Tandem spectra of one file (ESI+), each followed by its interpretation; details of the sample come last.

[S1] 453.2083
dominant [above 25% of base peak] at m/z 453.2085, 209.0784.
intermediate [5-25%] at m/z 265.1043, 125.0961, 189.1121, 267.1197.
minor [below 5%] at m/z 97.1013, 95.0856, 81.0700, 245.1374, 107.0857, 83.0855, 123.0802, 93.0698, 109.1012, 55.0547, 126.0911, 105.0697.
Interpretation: Likely formula C21H34O9 ([M+Na]+, ion C21H34NaO9+). RT = 261 s.
Peak formulas, by exact mass: 453.2085 C21H34NaO9+ precursor | 267.1197 C12H20NaO5+ | 265.1043 C12H18NaO5+ | 209.0784 C9H14NaO4+ | 189.1121 C9H17O4+ | 125.0961 C8H13O+ | 123.0802 C8H11O+ | 109.1012 C8H13+ | 107.0857 C8H11+ | 105.0697 C8H9+ | 97.1013 C7H13+ | 95.0856 C7H11+ | 93.0698 C7H9+ | 83.0855 C6H11+ | 81.0700 C6H9+ | 55.0547 C4H7+

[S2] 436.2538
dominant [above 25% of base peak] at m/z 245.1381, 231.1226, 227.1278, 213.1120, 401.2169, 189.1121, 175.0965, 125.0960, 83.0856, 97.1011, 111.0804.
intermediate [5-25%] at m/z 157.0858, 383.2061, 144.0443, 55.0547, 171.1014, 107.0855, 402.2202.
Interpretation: Ion formula probably C20H38NO9+. RT = 261 s.
Peak formulas, by exact mass: 401.2169 C20H33O8+ loss of H2O + NH3 | 383.2061 C20H31O7+ loss of 2 H2O + NH3 | 245.1381 C12H21O5+ | 231.1226 C11H19O5+ | 227.1278 C12H19O4+ | 213.1120 C11H17O4+ | 189.1121 C9H17O4+ | 175.0965 C8H15O4+ | 171.1014 C9H15O3+ | 157.0858 C8H13O3+ | 125.0960 C8H13O+ | 111.0804 C7H11O+ | 107.0855 C8H11+ | 97.1011 C7H13+ | 83.0856 C6H11+ | 55.0547 C4H7+

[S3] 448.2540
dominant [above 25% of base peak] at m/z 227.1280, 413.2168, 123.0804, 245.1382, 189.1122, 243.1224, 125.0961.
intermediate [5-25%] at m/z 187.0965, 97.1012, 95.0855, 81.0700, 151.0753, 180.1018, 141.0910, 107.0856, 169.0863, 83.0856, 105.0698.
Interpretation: Ion formula probably C21H38NO9+. RT = 261 s.
Peak formulas, by exact mass: 413.2168 C21H33O8+ loss of H2O + NH3 | 245.1382 C12H21O5+ | 243.1224 C12H19O5+ | 227.1280 C12H19O4+ | 189.1122 C9H17O4+ | 187.0965 C9H15O4+ | 180.1018 C10H14NO2+ | 169.0863 C9H13O3+ | 151.0753 C9H11O2+ | 141.0910 C8H13O2+ | 125.0961 C8H13O+ | 123.0804 C8H11O+ | 107.0856 C8H11+ | 105.0698 C8H9+ | 97.1012 C7H13+ | 95.0855 C7H11+ | 83.0856 C6H11+ | 81.0700 C6H9+

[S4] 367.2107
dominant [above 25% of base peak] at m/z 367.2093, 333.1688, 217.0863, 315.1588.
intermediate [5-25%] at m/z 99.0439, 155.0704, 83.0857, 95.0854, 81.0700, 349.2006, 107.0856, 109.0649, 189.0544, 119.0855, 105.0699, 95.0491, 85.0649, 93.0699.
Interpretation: Ion formula probably C20H31O6+. This scan alone may not settle the call. RT = 261 s.
Peak formulas, by exact mass: 367.2093 C20H31O6+ precursor | 349.2006 C20H29O5+ loss of H2O | 333.1688 C19H25O5+ loss of CH6O | 315.1588 C19H23O4+ loss of CH8O2 | 189.0544 C11H9O3+ | 155.0704 C8H11O3+ | 119.0855 C9H11+ | 109.0649 C7H9O+ | 107.0856 C8H11+ | 105.0699 C8H9+ | 99.0439 C5H7O2+ | 95.0854 C7H11+ | 95.0491 C6H7O+ | 93.0699 C7H9+ | 85.0649 C5H9O+ | 83.0857 C6H11+ | 81.0700 C6H9+

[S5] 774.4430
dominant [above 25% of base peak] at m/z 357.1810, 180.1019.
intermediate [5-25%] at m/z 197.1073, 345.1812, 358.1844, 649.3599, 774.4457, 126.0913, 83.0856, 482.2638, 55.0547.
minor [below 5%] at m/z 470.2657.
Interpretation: By mass alone: 83.0856 C6H11+, 55.0547 C4H7+. RT = 262 s

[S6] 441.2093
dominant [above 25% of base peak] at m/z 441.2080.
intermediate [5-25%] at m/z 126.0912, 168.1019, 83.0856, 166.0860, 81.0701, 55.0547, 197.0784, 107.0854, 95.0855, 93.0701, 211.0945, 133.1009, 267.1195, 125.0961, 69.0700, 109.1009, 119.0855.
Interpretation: Likely formula C20H34O9 ([M+Na]+, ion C20H34NaO9+). This scan alone may not settle the call. RT = 262 s.
Peak formulas, by exact mass: 441.2080 C20H34NaO9+ precursor | 267.1195 C12H20NaO5+ | 211.0945 C9H16NaO4+ | 197.0784 C8H14NaO4+ | 133.1009 C10H13+ | 125.0961 C8H13O+ | 119.0855 C9H11+ | 109.1009 C8H13+ | 107.0854 C8H11+ | 95.0855 C7H11+ | 93.0701 C7H9+ | 83.0856 C6H11+ | 81.0701 C6H9+ | 69.0700 C5H9+ | 55.0547 C4H7+

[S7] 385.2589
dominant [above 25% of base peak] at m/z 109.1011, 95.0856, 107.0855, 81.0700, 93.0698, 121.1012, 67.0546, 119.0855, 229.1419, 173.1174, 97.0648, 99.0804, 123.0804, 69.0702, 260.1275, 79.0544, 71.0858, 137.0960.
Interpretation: Ion formula probably C21H37O6+. RT = 262 s.
Peak formulas, by exact mass: 173.1174 C9H17O3+ | 137.0960 C9H13O+ | 123.0804 C8H11O+ | 121.1012 C9H13+ | 119.0855 C9H11+ | 109.1011 C8H13+ | 107.0855 C8H11+ | 99.0804 C6H11O+ | 97.0648 C6H9O+ | 95.0856 C7H11+ | 93.0698 C7H9+ | 81.0700 C6H9+ | 79.0544 C6H7+ | 71.0858 C5H11+ | 69.0702 C5H9+ | 67.0546 C5H7+

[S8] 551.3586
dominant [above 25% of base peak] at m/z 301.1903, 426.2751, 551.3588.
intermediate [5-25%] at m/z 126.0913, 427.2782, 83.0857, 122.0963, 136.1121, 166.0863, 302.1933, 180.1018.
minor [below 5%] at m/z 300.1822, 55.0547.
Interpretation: Ion formula probably C32H47N4O4+. RT = 263 s.
Peak formulas, by exact mass: 551.3588 C32H47N4O4+ precursor | 426.2751 C25H36N3O3+ | 301.1903 C18H25N2O2+ | 180.1018 C10H14NO2+ | 166.0863 C9H12NO2+ | 136.1121 C9H14N+ | 126.0913 C7H12NO+ | 122.0963 C8H12N+ | 83.0857 C6H11+

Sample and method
Species: Homo sapiens
Instrument: Q Exactive
Study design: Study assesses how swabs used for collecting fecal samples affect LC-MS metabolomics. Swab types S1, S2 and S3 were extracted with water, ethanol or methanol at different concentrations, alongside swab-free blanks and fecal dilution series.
Material: feces
Method: C18 RP-UHPLC Q Exactive positive
Dose: 20 mg feces
Dataset: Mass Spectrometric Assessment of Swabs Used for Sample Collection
